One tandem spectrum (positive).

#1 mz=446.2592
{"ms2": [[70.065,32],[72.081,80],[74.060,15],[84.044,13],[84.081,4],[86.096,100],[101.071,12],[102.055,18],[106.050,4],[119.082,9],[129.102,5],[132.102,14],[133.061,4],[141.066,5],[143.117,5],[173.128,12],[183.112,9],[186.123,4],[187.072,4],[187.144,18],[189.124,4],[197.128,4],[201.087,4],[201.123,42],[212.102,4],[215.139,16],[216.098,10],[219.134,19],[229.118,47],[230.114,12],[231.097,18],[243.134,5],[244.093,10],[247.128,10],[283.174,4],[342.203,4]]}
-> Ion C19H36N5O7+, likely [M+H]+ of C19H35N5O7; structure open. This scan alone may not settle the call. Confidence 0.87. Observed at 1.3 min.
Fragment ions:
- 70.065 C4H8N+
- 72.081 C4H10N+
- 74.060 C3H8NO+
- 84.044 C4H6NO+
- 86.096 C5H12N+
- 101.071 C4H9N2O+
- 102.055 C4H8NO2+
- 106.050 C3H8NO3+
- 119.082 C4H11N2O2+
- 129.102 C6H13N2O+
- 132.102 C6H14NO2+
- 133.061 C4H9N2O3+
- 141.066 C6H9N2O2+
- 143.117 C7H15N2O+
- 173.128 C8H17N2O2+
- 183.112 C9H15N2O2+
- 186.123 C8H16N3O2+
- 187.144 C9H19N2O2+
- 189.124 C8H17N2O3+
- 201.123 C9H17N2O3+
- 212.102 C9H14N3O3+
- 215.139 C10H19N2O3+
- 216.098 C8H14N3O4+
- 219.134 C9H19N2O4+
- 229.118 C10H17N2O4+
- 230.114 C9H16N3O4+
- 231.097 C9H15N2O5+
- 243.134 C11H19N2O4+
- 244.093 C9H14N3O5+
- 247.128 C10H19N2O5+
- 342.203 C16H28N3O5+

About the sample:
Organism or sample type: Mus musculus
Instrument: Q Exactive
Study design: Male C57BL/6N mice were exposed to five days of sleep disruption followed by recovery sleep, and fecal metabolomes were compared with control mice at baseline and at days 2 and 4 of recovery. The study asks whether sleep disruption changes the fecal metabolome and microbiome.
Strain: C57BL/6N
Material: feces
Method: C18 UHPLC, Q Exactive, positive mode
Data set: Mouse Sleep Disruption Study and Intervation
Keywords: Sleep Disruption
Repository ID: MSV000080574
